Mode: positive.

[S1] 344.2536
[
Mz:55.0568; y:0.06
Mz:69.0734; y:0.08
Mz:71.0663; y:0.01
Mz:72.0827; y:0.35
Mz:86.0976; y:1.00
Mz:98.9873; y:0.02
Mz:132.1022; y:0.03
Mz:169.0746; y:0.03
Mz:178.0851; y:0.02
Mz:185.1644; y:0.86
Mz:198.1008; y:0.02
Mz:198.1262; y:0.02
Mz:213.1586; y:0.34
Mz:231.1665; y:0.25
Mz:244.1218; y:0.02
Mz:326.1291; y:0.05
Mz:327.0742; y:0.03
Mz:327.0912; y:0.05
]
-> [M+H]+ of C17H33N3O4; a weak lead is Val-Leu-Ile, CCC(C)C(NC(=O)C(CC(C)C)NC(=O)C(N)C(C)C)C(=O)O or something close to it. Confidence 0.51. RT 675 s.
Ranked candidates for C17H33N3O4 [M+H]+: Val-Ile-Ile, CCC(C)C(NC(=O)C(NC(=O)C(N)C(C)C)C(C)CC)C(=O)O 0.06; Val-Ile-Leu, CCC(C)C(NC(=O)C(N)C(C)C)C(=O)NC(CC(C)C)C(=O)O 0.04; Val-Leu-Ile, CCC(C)C(NC(=O)C(CC(C)C)NC(=O)C(N)C(C)C)C(=O)O 0.03; none of these 0.87
Annotated peaks: 213.1586 = C11H21N2O2+ loss of C6H13NO2; 185.1644 = C10H21N2O+ loss of C7H13NO3; 86.0976 = C5H12N+

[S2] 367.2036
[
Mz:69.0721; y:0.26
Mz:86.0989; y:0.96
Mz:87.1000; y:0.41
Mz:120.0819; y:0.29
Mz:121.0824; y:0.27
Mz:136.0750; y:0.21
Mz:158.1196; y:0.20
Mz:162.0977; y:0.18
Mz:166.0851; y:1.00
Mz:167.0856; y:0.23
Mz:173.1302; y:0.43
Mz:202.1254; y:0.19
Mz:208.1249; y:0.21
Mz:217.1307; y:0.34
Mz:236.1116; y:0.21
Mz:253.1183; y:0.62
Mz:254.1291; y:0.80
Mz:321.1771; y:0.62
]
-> Ion formula probably C18H28N3O5+. What was isolated is the M+1 isotope of that ion. RT 673 s.

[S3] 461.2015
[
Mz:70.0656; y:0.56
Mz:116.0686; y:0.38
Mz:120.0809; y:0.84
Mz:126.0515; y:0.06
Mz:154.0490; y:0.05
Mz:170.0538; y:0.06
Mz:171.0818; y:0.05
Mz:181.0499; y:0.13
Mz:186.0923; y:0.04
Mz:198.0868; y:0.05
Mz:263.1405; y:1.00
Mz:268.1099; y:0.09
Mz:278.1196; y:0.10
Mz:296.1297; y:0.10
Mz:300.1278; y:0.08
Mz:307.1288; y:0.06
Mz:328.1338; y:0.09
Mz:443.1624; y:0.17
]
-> Ion C22H29N4O7+, likely [M+H]+ of C22H28N4O7; structure open. Confidence 0.86. RT 673 s.
Annotated peaks: 307.1288 = C15H19N2O5+ loss of C7H10N2O2; 296.1297 = C18H18NO3+ loss of C4H11N3O4; 278.1196 = C18H16NO2+ loss of C4H13N3O5; 263.1405 = C14H19N2O3+ loss of C8H10N2O4; 198.0868 = C8H12N3O3+; 186.0923 = C12H12NO+; 120.0809 = C8H10N+; 70.0656 = C4H8N+

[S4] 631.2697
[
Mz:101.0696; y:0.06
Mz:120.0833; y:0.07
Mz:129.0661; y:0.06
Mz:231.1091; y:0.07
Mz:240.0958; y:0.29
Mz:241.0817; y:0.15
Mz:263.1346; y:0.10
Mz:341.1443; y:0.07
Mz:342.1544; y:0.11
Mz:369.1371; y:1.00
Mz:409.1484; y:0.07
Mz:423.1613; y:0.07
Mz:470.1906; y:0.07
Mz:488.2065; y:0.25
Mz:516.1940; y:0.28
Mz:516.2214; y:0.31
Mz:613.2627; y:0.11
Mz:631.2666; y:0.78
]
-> Precursor loses H2O to 613.2627. RT 672 s.

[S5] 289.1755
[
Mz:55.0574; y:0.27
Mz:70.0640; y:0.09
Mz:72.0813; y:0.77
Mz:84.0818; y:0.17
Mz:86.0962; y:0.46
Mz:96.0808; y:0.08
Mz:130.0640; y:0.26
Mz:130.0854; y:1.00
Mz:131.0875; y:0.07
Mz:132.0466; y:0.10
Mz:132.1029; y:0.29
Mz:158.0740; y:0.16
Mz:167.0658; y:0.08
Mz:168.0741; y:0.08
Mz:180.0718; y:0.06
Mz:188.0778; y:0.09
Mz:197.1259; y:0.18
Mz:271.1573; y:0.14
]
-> Precursor loses C8H13NO5 to 86.0962. By mass alone: 132.1029 C6H14NO2+, 96.0808 C6H10N+, 86.0962 C5H12N+, 84.0818 C5H10N+, 72.0813 C4H10N+. Often a marker: 86.0962 (leucine or isoleucine immonium), 84.0818 (lysine or pipecolate immonium); isomers are possible. Ranked ion formulas (unconfirmed): C13H25N2O5+ (score 0.18, explains 57%). RT 675 s.

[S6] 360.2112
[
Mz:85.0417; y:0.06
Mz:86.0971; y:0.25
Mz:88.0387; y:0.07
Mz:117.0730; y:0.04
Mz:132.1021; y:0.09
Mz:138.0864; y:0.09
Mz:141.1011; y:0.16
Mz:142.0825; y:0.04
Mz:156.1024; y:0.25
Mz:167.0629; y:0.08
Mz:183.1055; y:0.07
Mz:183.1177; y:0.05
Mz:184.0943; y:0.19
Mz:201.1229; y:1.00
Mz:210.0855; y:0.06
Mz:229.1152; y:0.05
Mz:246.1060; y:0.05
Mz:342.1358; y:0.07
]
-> [M+H]+ of C16H29N3O6; a weak lead is Asp-Leu-Ile, CCC(C)C(NC(=O)C(CC(C)C)NC(=O)C(N)CC(=O)O)C(=O)O or something close to it. Confidence 0.51. RT 675 s.
Ranked candidates for C16H29N3O6 [M+H]+: Asp-Ile-Ile, CCC(C)C(NC(=O)C(NC(=O)C(N)CC(=O)O)C(C)CC)C(=O)O 0.11; Asp-Leu-Ile, CCC(C)C(NC(=O)C(CC(C)C)NC(=O)C(N)CC(=O)O)C(=O)O 0.08; Asp-Leu-Leu, CC(C)CC(NC(=O)C(CC(C)C)NC(=O)C(N)CC(=O)O)C(=O)O 0.07; Asp-Ile-Leu, CCC(C)C(NC(=O)C(N)CC(=O)O)C(=O)NC(CC(C)C)C(=O)O 0.07; none of these 0.67
Annotated peaks: 201.1229 = C9H17N2O3+ loss of C7H13NO3; 184.0943 = C4H14N3O5+ loss of C12H16O; 183.1177 = C14H15+ loss of C2H15N3O6; 156.1024 = C8H14NO2+; 138.0864 = C3H12N3O3+; 132.1021 = C6H14NO2+; 88.0387 = C3H6NO2+; 86.0971 = C5H12N+

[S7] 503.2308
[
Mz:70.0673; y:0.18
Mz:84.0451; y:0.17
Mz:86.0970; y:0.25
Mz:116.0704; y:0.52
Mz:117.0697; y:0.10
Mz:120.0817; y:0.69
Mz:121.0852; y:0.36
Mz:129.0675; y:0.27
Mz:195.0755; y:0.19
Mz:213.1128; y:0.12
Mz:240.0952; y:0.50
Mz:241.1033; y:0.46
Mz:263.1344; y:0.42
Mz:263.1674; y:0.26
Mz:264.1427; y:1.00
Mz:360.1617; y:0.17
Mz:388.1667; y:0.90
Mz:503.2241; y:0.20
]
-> Ion C24H32N5O7+, likely [M+H]+ of C24H31N5O7; structure open. What was isolated is the M+1 isotope of that ion. Confidence 0.86. RT 672 s.

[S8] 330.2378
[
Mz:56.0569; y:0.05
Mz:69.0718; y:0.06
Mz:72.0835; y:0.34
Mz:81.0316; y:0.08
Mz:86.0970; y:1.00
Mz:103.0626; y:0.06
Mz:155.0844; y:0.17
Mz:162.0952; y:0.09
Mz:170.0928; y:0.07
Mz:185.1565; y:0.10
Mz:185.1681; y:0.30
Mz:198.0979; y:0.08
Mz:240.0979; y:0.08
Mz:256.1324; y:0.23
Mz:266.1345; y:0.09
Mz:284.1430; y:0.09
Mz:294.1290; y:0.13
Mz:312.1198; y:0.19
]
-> Ion C16H32N3O4+, likely [M+H]+ of C16H31N3O4; structure open. RT 670 s.

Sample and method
Source given for the study: vinegar
Acquired on: Agilent 5977B,  TripleTOF5600
This injection: material: commercial vinegar
Title: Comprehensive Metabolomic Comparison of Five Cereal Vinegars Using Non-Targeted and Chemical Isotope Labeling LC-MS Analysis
